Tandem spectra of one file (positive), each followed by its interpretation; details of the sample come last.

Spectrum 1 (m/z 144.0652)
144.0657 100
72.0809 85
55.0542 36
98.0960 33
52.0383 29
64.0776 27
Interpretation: Likely formula C6H9NO3 ([M+H]+, ion C6H10NO3+). The spectrum may be mixed. Retention 14.4 min. Energy setting: 50.
Assigned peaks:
55.0542: C4H7+ loss of C2H3NO3
72.0809: C4H10N+ loss of C2O3
144.0657: C6H10NO3+ (precursor)
Chance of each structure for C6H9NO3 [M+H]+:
Trimethadione, CN1C(=O)OC(C)(C)C1=O: 41%
5,5-dimethylmorpholine-2,3-dione, CC1(C)COC(=O)C(=O)N1: 12%
4-ethyl-4,5-dihydro-1,3-oxazole-2-carboxylic acid, CCC1COC(C(=O)O)=N1: 7%
3-amino-3,4-dimethyloxolane-2,5-dione, CC1C(=O)OC(=O)C1(C)N: 5%
not listed: 35%

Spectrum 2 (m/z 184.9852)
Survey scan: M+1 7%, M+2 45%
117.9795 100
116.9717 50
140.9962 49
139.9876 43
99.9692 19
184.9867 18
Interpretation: Likely inorganic or metal-containing ion. Retention 14.4 min. Energy setting: 50.

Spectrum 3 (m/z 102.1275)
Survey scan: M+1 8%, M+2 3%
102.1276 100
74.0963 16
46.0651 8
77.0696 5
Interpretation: Likely formula C6H15N ([M+H]+, ion C6H16N+). Likely class: Organonitrogen compounds. Retention 14.4 min. Energy setting: 50.
Assigned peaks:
46.0651: C2H8N+ loss of C4H8
74.0963: C4H12N+ loss of C2H4
102.1276: C6H16N+ (precursor)
Chance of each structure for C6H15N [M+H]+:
Triethylamine, CCN(CC)CC: 48%
hexylamine, CCCCCCN: 7%
not listed: 45%

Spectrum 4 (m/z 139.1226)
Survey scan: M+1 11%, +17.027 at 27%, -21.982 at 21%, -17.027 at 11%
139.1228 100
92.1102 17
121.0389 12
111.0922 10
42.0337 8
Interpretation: Ion formula C8H15N2+; adduct and structure open. A better scan would help confirm this. Retention 14.4 min. Energy setting: 50.

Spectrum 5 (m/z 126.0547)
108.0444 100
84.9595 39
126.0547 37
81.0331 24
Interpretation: Likely formula C6H7NO2 ([M+H]+, ion C6H8NO2+). The spectrum may be mixed. Retention 14.4 min. Energy setting: 50.
Assigned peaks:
81.0331: C5H5O+ loss of CH3NO
108.0444: C6H6NO+ loss of H2O
126.0547: C6H8NO2+ (precursor)

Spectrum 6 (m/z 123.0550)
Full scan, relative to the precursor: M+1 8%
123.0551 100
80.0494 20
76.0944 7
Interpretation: Likely formula C6H6N2O ([M+H]+, ion C6H7N2O+). A better scan would help confirm this. Retention 14.4 min. Energy setting: 50.
Assigned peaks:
80.0494: C5H6N+ loss of HNCO
123.0551: C6H7N2O+ (precursor)
Chance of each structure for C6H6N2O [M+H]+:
Nicotinamide, NC(=O)c1cccnc1: 45%
Isonicotinamide, NC(=O)c1ccncc1: 13%
not listed: 42%

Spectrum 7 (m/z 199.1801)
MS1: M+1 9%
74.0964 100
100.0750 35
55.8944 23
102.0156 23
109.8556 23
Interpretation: Likely formula C11H22N2O ([M+H]+, ion C11H23N2O+). Likely class: Organic carbonic acids and derivatives. Retention 14.4 min. Energy setting: 50.
Assigned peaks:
74.0964: C4H12N+
100.0750: C5H10NO+ loss of C6H13N
Chance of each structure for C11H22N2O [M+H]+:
3-cyclohexyl-1,1-diethylurea, CCN(CC)C(=O)NC1CCCCC1: 37%
not listed: 63%

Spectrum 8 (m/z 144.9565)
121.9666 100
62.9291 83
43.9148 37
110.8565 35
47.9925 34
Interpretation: Likely inorganic or metal-containing ion. The spectrum may be mixed. Retention 14.4 min. Energy setting: 50.

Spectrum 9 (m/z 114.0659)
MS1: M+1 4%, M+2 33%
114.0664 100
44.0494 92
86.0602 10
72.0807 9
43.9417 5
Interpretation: Likely formula C4H7N3O ([M+H]+, ion C4H8N3O+). Retention 14.4 min. Energy setting: 50.
Assigned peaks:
44.0494: C2H6N+ loss of C2H2N2O
114.0664: C4H8N3O+ (precursor)
Chance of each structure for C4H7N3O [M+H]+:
Creatinine, CN1CC(=O)NC1=N: 34%
not listed: 66%

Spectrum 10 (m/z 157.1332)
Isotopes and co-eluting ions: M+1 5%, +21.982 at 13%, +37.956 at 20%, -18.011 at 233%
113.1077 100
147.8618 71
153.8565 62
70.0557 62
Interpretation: Ion formula probably C8H17N2O+. Much of the strong signal is not assigned to this ion. Retention 14.4 min. Energy setting: 50.

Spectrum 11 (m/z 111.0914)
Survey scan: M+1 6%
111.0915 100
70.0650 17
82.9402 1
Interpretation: Ion formula C6H11N2+; adduct and structure open. A better scan would help confirm this. Retention 14.4 min. Energy setting: 50.
Assigned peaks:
70.0650: C4H8N+ loss of C2H3N
111.0915: C6H11N2+ (precursor)

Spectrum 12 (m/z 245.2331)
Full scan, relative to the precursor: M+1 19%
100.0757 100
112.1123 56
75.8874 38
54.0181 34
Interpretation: [M+H]+ of C12H28N4O; best candidate, uncertain: N1-acetylspermine, CC(=O)NCCCNCCCCNCCCN. A better scan would help confirm this. Retention 14.4 min. Energy setting: 50.
Assigned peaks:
100.0757: C5H10NO+
112.1123: C7H14N+
Chance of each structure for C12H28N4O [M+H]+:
N1-acetylspermine, CC(=O)NCCCNCCCCNCCCN: 58%
CC(=O)NCCCCNCCCNCCCN: 23%
not listed: 19%

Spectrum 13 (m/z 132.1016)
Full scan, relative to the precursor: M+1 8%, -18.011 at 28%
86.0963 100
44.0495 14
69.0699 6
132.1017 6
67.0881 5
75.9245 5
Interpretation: [M+H]+ of C6H13NO2; probably Leucine, CC(C)CC(N)C(=O)O or a near isomer. Likely class: Carboxylic acids and derivatives. Retention 14.4 min. Energy setting: 50.
Assigned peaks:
44.0495: C2H6N+ loss of C4H8O2
69.0699: C5H9+ loss of CH5NO2
86.0963: C5H12N+ loss of CH2O2
132.1017: C6H14NO2+ (precursor)
Chance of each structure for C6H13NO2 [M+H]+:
Leucine, CC(C)CC(N)C(=O)O: 82%
not listed: 18%

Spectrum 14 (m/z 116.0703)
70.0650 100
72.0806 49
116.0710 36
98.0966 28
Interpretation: [M+H]+ of C5H9NO2; best candidate, uncertain: Proline, O=C(O)C1CCCN1. The spectrum may be mixed. Retention 14.4 min. Energy setting: 50.
Assigned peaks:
70.0650: C4H8N+ loss of CH2O2
72.0806: C4H10N+ loss of CO2
116.0710: C5H10NO2+ (precursor)
Chance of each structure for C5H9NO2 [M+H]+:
Proline, O=C(O)C1CCCN1: 52%
Allylglycine, C=CCC(N)C(=O)O: 3%
not listed: 45%

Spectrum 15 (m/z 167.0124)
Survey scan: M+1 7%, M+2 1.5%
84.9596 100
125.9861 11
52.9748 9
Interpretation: Reads as calcium adduct ion (CaC5H7N2O2+). A better scan would help confirm this. Retention 14.4 min. Energy setting: 50.

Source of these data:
Species: Homo sapiens (uninfected)
Instrument: Thermo Orbitrap Exploris 240
Material: red blood cells
Dose: 41 µM
Health: uninfected
Time: 8 h
Sample: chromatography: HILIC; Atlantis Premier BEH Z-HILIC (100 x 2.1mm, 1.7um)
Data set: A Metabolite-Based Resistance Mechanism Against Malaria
